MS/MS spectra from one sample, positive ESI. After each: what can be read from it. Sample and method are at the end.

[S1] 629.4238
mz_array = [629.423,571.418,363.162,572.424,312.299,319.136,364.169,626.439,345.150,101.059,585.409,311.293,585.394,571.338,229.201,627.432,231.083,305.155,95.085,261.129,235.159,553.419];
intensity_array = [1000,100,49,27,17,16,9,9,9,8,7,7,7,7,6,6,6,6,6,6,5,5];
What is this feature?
Ion C32H62NaO10+, likely [M+Na]+ of C32H62O10; structure open. A better scan would help confirm this. Estimated probability 0.75. Observed at 6.4 min.
Chance of each structure for C32H62O10 [M+Na]+: polysorbate 60, CCCCCCCCCCCCCCCCCC(=O)OCCOCC(OCCO)C1OCC(OCCO)C1OCCO: 35% | CCCCCCCCC=CCCCCCCCC(O)OCCOCC(OCCO)C1OCC(OCCO)C1OCCO: 8% | CCCCCCCCCCCCCCCCCC(=O)OCCOCCOCCOCCOCCOCCOCC(=O)O: 4% | something else: 53%
Peaks: 629.423: C32H62NaO10+ precursor | 363.162: C14H28NaO9+ | 345.150: C14H26NaO8+ | 319.136: C12H24NaO8+ | 101.059: C5H9O2+ | 95.085: C7H11+

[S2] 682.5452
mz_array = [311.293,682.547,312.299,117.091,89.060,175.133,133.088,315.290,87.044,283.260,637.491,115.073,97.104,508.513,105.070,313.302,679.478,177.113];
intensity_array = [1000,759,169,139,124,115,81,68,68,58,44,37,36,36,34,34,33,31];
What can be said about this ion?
[M+NH4]+ of C36H72O10; a weak lead is CCCCCCCCCCCCCCCCCC(=O)OCCOCCOCCOCCOCCOCCOCCOCCOCC or something close to it. Estimated probability 0.63. Observed at 6.3 min.
Chance of each structure for C36H72O10 [M+NH4]+: CCCCCCCCCCCCCCCCCC(=O)OCCOCCOCCOCCOCCOCCOCCOCCOCC: 63% | CCCCCCCCC=CCCCCCCCCOCCOCCOCCOCCOCCOCCOCCOCCOCCO: 4% | something else: 33%
Peaks: 682.547: C36H76NO10+ precursor | 637.491: C34H69O10+ | 315.290: C19H39O3+ | 311.293: C20H39O2+ | 175.133: C9H19O3+ | 117.091: C6H13O2+ | 87.044: C4H7O2+

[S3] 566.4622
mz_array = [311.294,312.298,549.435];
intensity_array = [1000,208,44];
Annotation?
Likely CCCCCCCCCCCCCCCCCC(=O)OCCOCCOCCOCCOCCOCCO or a close isomer (C30H60O8, [M+NH4]+). Estimated probability 0.72. Observed at 6.5 min.
Chance of each structure for C30H60O8 [M+NH4]+: CCCCCCCCCCCCCCCCCC(=O)OCCOCCOCCOCCOCCOCCO: 72% | something else: 28%
Peaks: 549.435: C30H61O8+ | 311.294: C20H39O2+

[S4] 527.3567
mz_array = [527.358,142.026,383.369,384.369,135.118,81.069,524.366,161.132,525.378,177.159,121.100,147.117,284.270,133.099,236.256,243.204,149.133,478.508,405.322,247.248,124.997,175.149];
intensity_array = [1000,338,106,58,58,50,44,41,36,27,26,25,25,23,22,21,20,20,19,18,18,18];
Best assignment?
Tentative composition C29H51O8+. Estimated probability 0.53. Observed at 6.4 min.
Peaks: 527.358: C29H51O8+ precursor | 405.322: C22H45O6+ | 161.132: C12H17+ | 147.117: C11H15+ | 142.026: C6H6O4+• | 81.069: C6H9+

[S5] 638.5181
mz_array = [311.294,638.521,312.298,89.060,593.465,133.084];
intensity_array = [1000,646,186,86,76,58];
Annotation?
Likely CCCCCCCCCCCCCCCCCC(=O)OCCOCCOCCOCCOCCOCCOCCOCC or a close isomer (C34H68O9, [M+NH4]+). Likely class: Fatty Acyls. Estimated probability 0.74. Observed at 6.4 min.
Chance of each structure for C34H68O9 [M+NH4]+: CCCCCCCCCCCCCCCCCC(=O)OCCOCCOCCOCCOCCOCCOCCOCC: 74% | something else: 26%
Peaks: 638.521: C34H72NO9+ precursor | 593.465: C32H65O9+ | 311.294: C20H39O2+

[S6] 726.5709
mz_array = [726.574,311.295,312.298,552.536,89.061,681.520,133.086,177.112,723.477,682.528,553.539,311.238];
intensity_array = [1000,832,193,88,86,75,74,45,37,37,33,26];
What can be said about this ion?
Tentative composition C38H80NO11+. A better scan would help confirm this. Estimated probability 0.73. Observed at 6.2 min.
Chance of each structure for C38H76O11 [M+NH4]+: CCCCCCCCC=CCCCCCCCCOCCOCCOCCOCCOCCOCCOCCOCCOCCOCCO: 24% | something else: 76%
Peaks: 726.574: C38H80NO11+ precursor | 552.536: C35H70NO3+ | 311.295: C20H39O2+

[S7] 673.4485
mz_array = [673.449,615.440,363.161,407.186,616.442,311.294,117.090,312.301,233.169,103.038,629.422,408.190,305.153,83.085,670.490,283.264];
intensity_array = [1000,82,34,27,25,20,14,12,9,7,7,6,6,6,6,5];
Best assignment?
Composition C34H66NaO11+; not identified further. A better scan would help confirm this. Observed at 6.3 min.

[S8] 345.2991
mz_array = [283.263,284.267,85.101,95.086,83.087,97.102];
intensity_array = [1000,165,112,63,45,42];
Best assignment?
[M+H]+ of C20H40O4; a weak lead is 2-(2-hydroxyethoxy)ethyl hexadecanoate, CCCCCCCCCCCCCCCC(=O)OCCOCCO or something close to it. Likely class: Fatty Acyls. A better scan would help confirm this. Estimated probability 0.62. Observed at 6.3 min.
Chance of each structure for C20H40O4 [M+H]+: 2-(2-hydroxyethoxy)ethyl hexadecanoate, CCCCCCCCCCCCCCCC(=O)OCCOCCO: 62% | something else: 38%
Peaks: 283.263: C18H35O2+ | 95.086: C7H11+ | 85.101: C6H13+

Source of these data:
Source: Homo sapiens
Acquired on: maXis
Preparation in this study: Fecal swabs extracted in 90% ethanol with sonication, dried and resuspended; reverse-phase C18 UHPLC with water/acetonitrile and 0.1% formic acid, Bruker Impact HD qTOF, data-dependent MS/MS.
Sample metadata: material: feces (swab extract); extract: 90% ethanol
Project: AMG 500 09202016
Repository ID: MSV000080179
